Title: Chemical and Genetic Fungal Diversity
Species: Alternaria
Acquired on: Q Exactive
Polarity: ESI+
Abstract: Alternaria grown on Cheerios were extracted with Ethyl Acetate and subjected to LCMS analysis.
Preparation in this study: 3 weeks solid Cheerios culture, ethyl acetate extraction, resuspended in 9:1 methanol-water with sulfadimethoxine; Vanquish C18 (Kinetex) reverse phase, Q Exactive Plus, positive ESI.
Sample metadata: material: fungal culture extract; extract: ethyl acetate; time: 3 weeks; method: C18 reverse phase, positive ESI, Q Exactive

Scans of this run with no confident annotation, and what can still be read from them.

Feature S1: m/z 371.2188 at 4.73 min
371.219 100 precursor
163.036 16 C7H8NaO3+
123.080 15 C8H11O+
292.126 9
95.085 9 C7H11+
291.122 8
72.081 6
231.172 6 C14H24NaO+
81.070 5 C6H9+
147.065 5 C6H11O4+
124.084 4
169.049 4 C8H9O4+
193.049 4 C10H9O4+
123.044 4 C7H7O2+
273.112 3
129.054 3 C6H9O3+
115.058 3
107.085 3 C8H11+
271.133 2
93.070 2 C7H9+
123.117 2 C9H15+
111.044 2 C6H7O2+
105.070 2 C8H9+
274.115 2
195.029 2
133.101 2 C10H13+
253.122 2
109.101 2 C8H13+
101.060 2 C5H9O2+
115.075 2 C6H11O2+
96.089 2
121.101 2 C9H13+
119.085 2 C9H11+
135.117 2 C10H15+
81.033 1 C5H5O+
313.142 1
Assignment: Best ion formula, uncertain: C21H32NaO4+.

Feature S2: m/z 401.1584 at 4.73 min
139.039 100 C7H7O3+
401.153 49
233.117 43 C14H17O3+
95.085 31 C7H11+
191.070 25 C11H11O3+
383.182 15
107.085 10 C8H11+
107.049 10 C7H7O+
341.135 10
123.044 8 C7H7O2+
149.096 8 C10H13O+
383.261 7
81.070 7 C6H9+
167.070 6 C9H11O3+
153.054 6 C8H9O3+
121.101 6 C9H13+
93.070 5 C7H9+
163.039 5 C9H7O3+
365.244 5
133.101 5 C10H13+
227.143 4 C16H19O+
109.101 4 C8H13+
157.101 4 C12H13+
247.168 4
127.039 4
234.120 4
119.085 4
85.028 3
251.126 3
140.042 3
205.122 3
123.080 3
111.080 3
165.054 3
145.101 3
109.065 3
Assignment: Best ion formula, uncertain: C22H25O7+.

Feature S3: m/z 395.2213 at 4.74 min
319.153 100
243.137 53 C16H19O2+
195.029 50
109.101 48 C8H13+
167.034 35 C8H7O4+
69.070 34 C5H9+
331.204 33 C24H27O+ (loss of CH2O2 + H2O)
377.210 25 C25H29O3+ (loss of H2O)
93.070 23 C7H9+
95.085 23 C7H11+
107.085 20 C8H11+
359.199 17 C25H27O2+ (loss of 2 H2O)
81.070 16 C6H9+
221.133 16
225.127 16 C16H17O+
119.085 16 C9H11+
309.148 15 C20H21O3+ (loss of C5H10O)
173.096 15 C12H13O+
135.080 15 C9H11O+
349.217 14
175.112 14 C12H15O+
313.192 14
83.085 13 C6H11+
97.065 13 C6H9O+
263.142 12 C19H19O+
121.101 12 C9H13+
109.065 12 C7H9O+
157.101 12 C12H13+
255.138 12 C17H19O2+
133.101 12 C10H13+
261.164 12 C20H21+
259.149 11
201.127 11 C14H17O+
67.054 11 C5H7+
253.195 11 C19H25+
145.101 11 C11H13+
Assignment: Best ion formula, uncertain: C25H31O4+. A better scan would help confirm this.

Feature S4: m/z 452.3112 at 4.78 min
100.112 100 C6H14N+
212.128 53 C11H18NO3+
184.133 38 C10H18NO2+
70.065 22 C4H8N+
452.311 14 precursor
101.115 4
213.131 4
325.212 4
185.136 2
69.070 2
297.217 2
224.164 1
128.107 1
Assignment: Likely formula C24H41N3O5 ([M+H]+, ion C24H42N3O5+). Likely class: Peptidomimetics.

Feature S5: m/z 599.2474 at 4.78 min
99.080 100 C6H11O+
81.070 66 C6H9+
275.134 62
485.270 39
221.044 32 C11H9O5+
275.091 30 C15H15O5+
249.111 30 C14H17O4+
123.080 30 C8H11O+
203.106 28 C13H15O2+
467.129 28
95.085 28 C7H11+
273.112 27 C16H17O4+
291.122 24 C16H19O5+
387.289 23
141.091 22 C8H13O2+
247.096 22 C14H15O4+
193.049 21 C10H9O4+
563.226 20 C32H35O9+ (loss of 2 H2O)
207.029 19 C10H7O5+
181.049 18 C9H9O4+
123.044 18 C7H7O2+
167.034 18 C8H7O4+
195.028 16 C9H7O5+
169.049 16 C8H9O4+
493.148 16
353.066 15 C19H13O7+
379.043 15
371.185 15 C22H27O5+
397.054 13 C20H13O9+
317.101 13 C17H17O6+
474.293 12
69.070 12 C5H9+
315.121 11
148.034 11
325.103 10
286.150 10
Assignment: Likely formula C32H38O11 ([M+H]+, ion C32H39O11+).

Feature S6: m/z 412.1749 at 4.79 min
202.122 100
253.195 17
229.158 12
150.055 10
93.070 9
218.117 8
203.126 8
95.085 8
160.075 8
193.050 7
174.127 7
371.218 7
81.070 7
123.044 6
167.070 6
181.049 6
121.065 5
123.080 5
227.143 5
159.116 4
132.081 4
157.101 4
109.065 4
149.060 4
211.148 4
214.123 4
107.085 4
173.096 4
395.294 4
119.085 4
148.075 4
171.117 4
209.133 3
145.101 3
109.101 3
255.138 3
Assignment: Formula candidates: C23H26NO6+, score 0.86. Top candidate: [M+H]+ of C23H25NO6. Assuming C23H26NO6+: fragment formulas: 229.158 C16H21O+, 227.143 C16H19O+, 218.117 C13H16NO2+, 211.148 C16H19+, 202.122 C13H16NO+, 193.050 C10H9O4+, 181.049 C9H9O4+, 174.127 C12H16N+, 167.070 C9H11O3+, 160.075 C10H10NO+, 159.116 C12H15+, 157.101 C12H13+, 150.055 C8H8NO2+, 149.060 C9H9O2+, 132.081 C9H10N+, 123.080 C8H11O+, 123.044 C7H7O2+, 121.065 C8H9O+, 109.065 C7H9O+, 95.085 C7H11+, 93.070 C7H9+, 81.070 C6H9+. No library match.

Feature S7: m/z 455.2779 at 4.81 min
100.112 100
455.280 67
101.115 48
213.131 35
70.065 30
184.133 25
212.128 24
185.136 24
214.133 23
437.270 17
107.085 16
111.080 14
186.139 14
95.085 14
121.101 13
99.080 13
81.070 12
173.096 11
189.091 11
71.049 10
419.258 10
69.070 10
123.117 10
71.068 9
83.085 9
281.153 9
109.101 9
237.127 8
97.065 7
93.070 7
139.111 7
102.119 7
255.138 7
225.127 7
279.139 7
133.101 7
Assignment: Low-mass fragments fit 139.111 C9H15O+, 133.101 C10H13+, 123.117 C9H15+, 121.101 C9H13+, 111.080 C7H11O+, 109.101 C8H13+, 107.085 C8H11+, 100.112 C6H14N+, 99.080 C6H11O+, 97.065 C6H9O+, 95.085 C7H11+, 93.070 C7H9+, 83.085 C6H11+, 81.070 C6H9+, 71.049 C4H7O+, 70.065 C4H8N+, 69.070 C5H9+. Formula: undetermined. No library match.

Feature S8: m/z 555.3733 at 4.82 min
100.112 100 C6H14N+
212.128 57 C11H18NO3+
452.311 57 C24H42N3O5+
184.133 28 C10H18NO2+
70.065 9 C4H8N+
453.314 8
213.148 6 C12H21O3+
95.086 4
325.212 4
101.115 3
297.216 3
69.070 3
213.130 3
231.171 2
81.070 2
177.089 2
123.080 2
514.285 2
185.136 2
207.100 2
139.039 2
99.080 2
163.073 1
193.049 1
Assignment: Likely formula C28H50N4O7 ([M+H]+, ion C28H51N4O7+).

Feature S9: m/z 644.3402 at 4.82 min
114.055 100 C5H8NO2+
644.341 79 precursor
531.257 75 C24H40ClN4O7+
503.262 69 C23H40ClN4O6+
418.171 62
307.105 57 C12H20ClN2O5+
58.065 57 C3H8N+
86.096 30 C5H12N+
200.083 28 C10H15ClNO+
199.144 28 C10H19N2O2+
86.060 24 C4H8NO+
157.097 20 C7H13N2O2+
244.073 20 C11H15ClNO3+
333.120 18 C14H22ClN2O5+
207.099 14
390.178 14 C17H29ClN3O5+
197.165 13 C11H21N2O+
84.081 13 C5H10N+
177.088 12
222.052 11 C8H13ClNO4+
532.260 11
504.265 11
316.094 10 C14H19ClNO5+
262.084 9 C11H17ClNO4+
258.089 9 C12H17ClNO3+
608.365 8 C30H50N5O8+ (loss of HCl)
305.126 8 C13H22ClN2O4+
419.174 8
485.252 7 C23H38ClN4O5+
234.089 7 C10H17ClNO3+
283.151 6
163.072 5
210.148 5
216.078 5 C10H15ClNO2+
446.206 5
329.160 4 C17H21N4O3+
Assignment: [M+H]+ of C30H50ClN5O8; a weak lead is [b-MePro] destruxin E chlorohydrin, CCC(C)C1NC(=O)C2C(C)CCN2C(=O)C(CC(O)CCl)OC(=O)CCNC(=O)C(C)N(C)C(=O)C(C(C)C)N(C)C1=O or something close to it. Likely class: Peptidomimetics.
Possible structures for C30H50ClN5O8 [M+H]+ (probability): [b-MePro] destruxin E chlorohydrin, CCC(C)C1NC(=O)C2C(C)CCN2C(=O)C(CC(O)CCl)OC(=O)CCNC(=O)C(C)N(C)C(=O)C(C(C)C)N(C)C1=O (0.35); none of these (0.65)

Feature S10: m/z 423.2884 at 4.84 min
171.080 100 C12H11O+
71.049 68 C4H7O+
173.096 61 C12H13O+
423.287 57 precursor
293.189 46 C21H25O+
111.080 44 C7H11O+
83.085 32 C6H11+
267.174 27 C19H23O+
265.158 25 C19H21O+
129.091 24 C7H13O2+
405.280 23
81.070 22 C6H9+
95.085 22 C7H11+
109.101 20 C8H13+
69.070 19 C5H9+
99.080 16 C6H11O+
121.101 16 C9H13+
150.055 16
107.085 14 C8H11+
119.085 14 C9H11+
123.117 13 C9H15+
295.204 13 C21H27O+
211.111 13 C15H15O+
225.128 12 C16H17O+
93.070 11 C7H9+
277.155 11
133.101 11 C10H13+
55.054 11 C4H7+
199.111 10 C14H15O+
335.199 10
139.112 10 C9H15O+
71.085 10 C5H11+
213.127 10 C15H17O+
249.162 9
110.060 9
123.080 9 C8H11O+
Assignment: Best ion formula, uncertain: C28H39O3+. A better scan would help confirm this.

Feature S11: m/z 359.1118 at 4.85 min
181.049 100 C9H9O4+
299.091 56 C17H15O5+ (loss of C2H4O2)
327.086 45 C18H15O6+ (loss of CH4O)
177.088 23
93.033 13 C6H5O+
207.099 10
95.049 9 C6H7O+
300.094 7
359.110 7 precursor
233.044 7 C12H9O5+
182.053 6
107.049 6 C7H7O+
251.055 6 C12H11O6+
328.089 5
135.044 5 C8H7O2+
321.005 5
69.033 5 C4H5O+
91.054 4 C7H7+
67.054 4
95.085 3
81.070 3
79.054 3
165.089 3
163.074 3
119.085 3
107.085 3
109.101 2
121.101 2
283.151 2
217.050 2
163.039 2
145.101 2
93.070 2
167.107 2
272.079 2
341.180 2
Assignment: Likely formula C19H18O7 ([M+H]+, ion C19H19O7+).

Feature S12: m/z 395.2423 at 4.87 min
377.236 100
317.212 82
93.070 71 C7H9+
95.085 61 C7H11+
243.137 54
109.101 51 C8H13+
327.195 41 C21H27O3+ (loss of CH8O3)
69.070 40 C5H9+
309.184 38 C21H25O2+ (loss of CH10O4)
119.085 35 C9H11+
81.070 32 C6H9+
189.091 31 C12H13O2+
107.085 31 C8H11+
331.205 30
157.101 28 C12H13+
173.096 26 C12H13O+
147.117 25 C11H15+
225.127 25
299.201 25
201.091 25 C13H13O2+
145.101 24 C11H13+
139.075 24 C8H11O2+
253.194 23 C19H25+
159.117 22 C12H15+
213.127 22 C15H17O+
171.116 22 C13H15+
319.152 22
121.101 21 C9H13+
201.127 21 C14H17O+
111.080 21 C7H11O+
239.143 20
255.138 20
135.080 20 C9H11O+
187.112 20 C13H15O+
175.111 19 C12H15O+
349.215 19
Assignment: Best ion formula, uncertain: C22H35O6+.

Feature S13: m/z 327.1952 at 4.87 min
327.195 100 precursor
100.076 39
107.085 32 C8H11+
145.101 30 C11H13+
81.070 29 C6H9+
187.148 28 C14H19+
309.182 25
95.049 20 C6H7O+
219.101 18 C13H15O3+
123.044 18 C7H7O2+
95.085 16 C7H11+
251.143 16 C18H19O+ (loss of C3H8O2)
159.117 16 C12H15+
141.054 13 C7H9O3+
171.116 13 C13H15+
93.070 13 C7H9+
267.138 11 C18H19O2+ (loss of C3H8O)
137.059 11 C8H9O2+
131.085 10 C10H11+
221.114 10
121.101 10 C9H13+
291.173 9 C21H23O+ (loss of 2 H2O)
173.096 9 C12H13O+
119.085 9 C9H11+
157.101 9 C12H13+
133.101 9 C10H13+
186.140 9 C14H18+•
291.197 9
109.101 9 C8H13+
281.190 8 C20H25O+ (loss of CH2O2)
109.065 8 C7H9O+
147.116 8 C11H15+
67.054 7 C5H7+
271.132 7 C17H19O3+ (loss of C4H8)
185.132 7 C14H17+
105.070 7 C8H9+
Assignment: The ion is C21H27O3+.

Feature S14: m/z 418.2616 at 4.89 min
400.251 100 C21H38NO4S+ (loss of H2O)
279.231 67 C18H31O2+
81.071 56
95.087 52
67.055 28
109.101 26 C8H13+
123.117 20 C9H15+
354.245 19 C20H36NO2S+ (loss of CH2O2 + H2O)
401.254 17
418.264 17 precursor
121.101 15 C9H13+
137.132 15 C10H17+
122.027 13 C3H8NO2S+
99.082 12
107.085 12 C8H11+
135.117 12 C10H15+
93.071 12
133.101 11 C10H13+
83.087 11
173.132 11 C13H17+
147.117 11 C11H15+
69.071 11
88.040 10
216.105 9 C10H18NO2S+
159.117 9 C12H15+
204.105 9 C9H18NO2S+
382.242 9
119.086 9 C9H11+
280.235 9
293.192 8 C18H29OS+
261.221 8 C18H29O+
161.132 8 C12H17+
113.096 8 C7H13O+
149.132 8 C11H17+
145.101 7 C11H13+
97.102 7
Assignment: Likely formula C21H39NO5S ([M+H]+, ion C21H40NO5S+).
Possible structures for C21H39NO5S [M+H]+ (probability): CCCCCC(O)C(CC=CCCCCCCCC(=O)O)SCC(N)C(=O)O (in silico) (0.12); none of these (0.88)

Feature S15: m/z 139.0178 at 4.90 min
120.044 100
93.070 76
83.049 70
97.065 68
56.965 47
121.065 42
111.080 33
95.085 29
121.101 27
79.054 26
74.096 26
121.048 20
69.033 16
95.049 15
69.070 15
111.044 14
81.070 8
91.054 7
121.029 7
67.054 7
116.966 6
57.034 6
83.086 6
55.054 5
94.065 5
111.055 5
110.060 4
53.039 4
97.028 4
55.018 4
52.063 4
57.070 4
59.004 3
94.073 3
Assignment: Reads as calcium adduct ion (CaC4H7N2O+). A better scan would help confirm this.

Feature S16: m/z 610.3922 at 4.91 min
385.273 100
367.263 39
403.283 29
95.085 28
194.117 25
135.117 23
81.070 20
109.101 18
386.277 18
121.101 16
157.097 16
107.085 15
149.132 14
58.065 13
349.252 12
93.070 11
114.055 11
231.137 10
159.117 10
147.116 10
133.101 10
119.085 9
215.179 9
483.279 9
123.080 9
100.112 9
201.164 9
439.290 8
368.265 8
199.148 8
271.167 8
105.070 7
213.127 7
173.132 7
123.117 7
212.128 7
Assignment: Low-mass fragments fit 173.132 C13H17+, 159.117 C12H15+, 157.097 C7H13N2O2+, 149.132 C11H17+, 147.116 C11H15+, 135.117 C10H15+, 133.101 C10H13+, 123.117 C9H15+, 123.080 C8H11O+, 121.101 C9H13+, 119.085 C9H11+, 114.055 C5H8NO2+, 109.101 C8H13+, 107.085 C8H11+, 105.070 C8H9+, 100.112 C6H14N+, 95.085 C7H11+, 93.070 C7H9+, 81.070 C6H9+, 58.065 C3H8N+. Formula: undetermined. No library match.
